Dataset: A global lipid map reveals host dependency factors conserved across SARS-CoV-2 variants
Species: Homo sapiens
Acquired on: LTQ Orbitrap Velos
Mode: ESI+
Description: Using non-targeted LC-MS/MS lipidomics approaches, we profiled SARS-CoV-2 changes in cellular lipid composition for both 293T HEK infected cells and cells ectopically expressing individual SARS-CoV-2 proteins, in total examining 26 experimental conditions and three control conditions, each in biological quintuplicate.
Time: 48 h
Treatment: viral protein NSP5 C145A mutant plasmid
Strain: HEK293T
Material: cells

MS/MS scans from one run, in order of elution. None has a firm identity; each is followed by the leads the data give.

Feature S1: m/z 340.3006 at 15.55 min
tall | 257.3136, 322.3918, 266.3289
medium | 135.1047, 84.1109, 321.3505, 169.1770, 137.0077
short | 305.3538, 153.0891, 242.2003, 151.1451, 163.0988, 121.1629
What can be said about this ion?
The ion is C24H38N+. This scan alone may not settle the call. Some main peaks are unassigned, so the spectrum may be mixed.

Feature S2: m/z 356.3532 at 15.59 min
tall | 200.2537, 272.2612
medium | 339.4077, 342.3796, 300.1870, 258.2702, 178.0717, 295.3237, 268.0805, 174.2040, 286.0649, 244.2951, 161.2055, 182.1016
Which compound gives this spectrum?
Best ion formula, uncertain: C22H46NO2+. Some main peaks are unassigned, so the spectrum may be mixed.

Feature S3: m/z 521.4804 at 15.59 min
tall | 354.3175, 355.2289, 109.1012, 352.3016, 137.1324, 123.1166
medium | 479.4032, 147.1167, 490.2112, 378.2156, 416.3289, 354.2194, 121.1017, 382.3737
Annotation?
Small ions: 147.1167 C11H15+, 137.1324 C10H17+, 123.1166 C9H15+, 121.1017 C9H13+, 109.1012 C8H13+. No confident formula. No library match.

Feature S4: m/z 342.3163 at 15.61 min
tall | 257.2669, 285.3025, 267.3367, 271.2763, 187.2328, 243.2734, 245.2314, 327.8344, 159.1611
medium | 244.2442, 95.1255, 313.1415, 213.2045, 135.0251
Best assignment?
No confident formula. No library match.

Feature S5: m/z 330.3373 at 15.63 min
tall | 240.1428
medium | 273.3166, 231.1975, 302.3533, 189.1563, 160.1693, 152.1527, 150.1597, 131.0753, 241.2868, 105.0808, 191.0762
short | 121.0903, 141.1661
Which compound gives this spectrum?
Best ion formula, uncertain: C20H44NO2+. Some main peaks are unassigned, so the spectrum may be mixed.

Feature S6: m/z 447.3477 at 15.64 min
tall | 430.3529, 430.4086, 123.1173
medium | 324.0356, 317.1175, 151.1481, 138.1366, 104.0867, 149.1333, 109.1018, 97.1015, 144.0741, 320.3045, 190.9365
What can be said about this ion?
Best ion formula, uncertain: C28H47O4+. This scan alone may not settle the call.

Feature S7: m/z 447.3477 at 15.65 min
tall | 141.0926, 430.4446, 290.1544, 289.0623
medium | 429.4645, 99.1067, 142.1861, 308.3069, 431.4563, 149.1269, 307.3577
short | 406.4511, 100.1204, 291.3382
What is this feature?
The ion is C28H47O4+. This scan alone may not settle the call. Some main peaks are unassigned, so the spectrum may be mixed.

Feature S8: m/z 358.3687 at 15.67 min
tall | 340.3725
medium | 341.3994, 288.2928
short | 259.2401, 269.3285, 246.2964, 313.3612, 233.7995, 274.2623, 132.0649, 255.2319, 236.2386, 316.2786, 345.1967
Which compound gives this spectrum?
Best ion formula, uncertain: C22H48NO2+. Some main peaks are unassigned, so the spectrum may be mixed.

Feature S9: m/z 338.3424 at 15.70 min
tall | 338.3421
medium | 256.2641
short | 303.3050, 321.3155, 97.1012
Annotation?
Ion C22H44NO+, likely [M+H]+ of C22H43NO; structure open. Estimated probability 0.75.
Structure candidates for C22H43NO [M+H]+, most likely first: N-cyclohexylhexadecanamide, CCCCCCCCCCCCCCCC(=O)NC1CCCCC1, p=11%; other, p=89%
Annotated peaks: 338.3421 = C22H44NO+ precursor; 256.2641 = C16H34NO+ (loss of C6H10)

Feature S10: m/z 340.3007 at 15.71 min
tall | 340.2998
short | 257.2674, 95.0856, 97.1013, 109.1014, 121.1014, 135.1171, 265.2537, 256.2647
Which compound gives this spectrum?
Best ion formula, uncertain: C24H38N+. This scan alone may not settle the call. Estimated probability 0.88.
Annotated peaks: 340.2998 = C24H38N+ precursor; 135.1171 = C10H15+; 121.1014 = C9H13+; 109.1014 = C8H13+; 97.1013 = C7H13+; 95.0856 = C7H11+

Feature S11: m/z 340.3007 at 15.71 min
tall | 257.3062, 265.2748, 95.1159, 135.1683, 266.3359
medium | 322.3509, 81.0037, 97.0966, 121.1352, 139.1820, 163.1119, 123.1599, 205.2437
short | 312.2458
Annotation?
Best ion formula, uncertain: C24H38N+. This scan alone may not settle the call. Some main peaks are unassigned, so the spectrum may be mixed.

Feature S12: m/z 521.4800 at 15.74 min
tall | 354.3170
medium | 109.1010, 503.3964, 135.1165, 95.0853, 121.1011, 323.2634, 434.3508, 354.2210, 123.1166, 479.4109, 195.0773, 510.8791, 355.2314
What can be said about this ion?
Small ions: 135.1165 C10H15+, 123.1166 C9H15+, 121.1011 C9H13+, 109.1010 C8H13+, 95.0853 C7H11+. No confident formula. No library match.

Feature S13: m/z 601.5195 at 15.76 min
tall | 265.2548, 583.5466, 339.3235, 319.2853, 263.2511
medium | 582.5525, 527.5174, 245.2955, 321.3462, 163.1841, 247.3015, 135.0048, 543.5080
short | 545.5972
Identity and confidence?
Best ion formula, uncertain: C39H69O4+. This scan alone may not settle the call. Some main peaks are unassigned, so the spectrum may be mixed.

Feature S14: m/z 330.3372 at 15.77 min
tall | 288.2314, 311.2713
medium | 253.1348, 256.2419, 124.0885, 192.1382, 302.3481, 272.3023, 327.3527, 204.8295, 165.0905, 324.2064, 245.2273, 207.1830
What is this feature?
Best ion formula, uncertain: C20H44NO2+. Some main peaks are unassigned, so the spectrum may be mixed.

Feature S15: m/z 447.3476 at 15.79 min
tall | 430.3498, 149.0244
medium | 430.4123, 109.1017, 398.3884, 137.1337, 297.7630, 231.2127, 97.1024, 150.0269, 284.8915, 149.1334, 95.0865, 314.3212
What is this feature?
Best ion formula, uncertain: C28H47O4+.
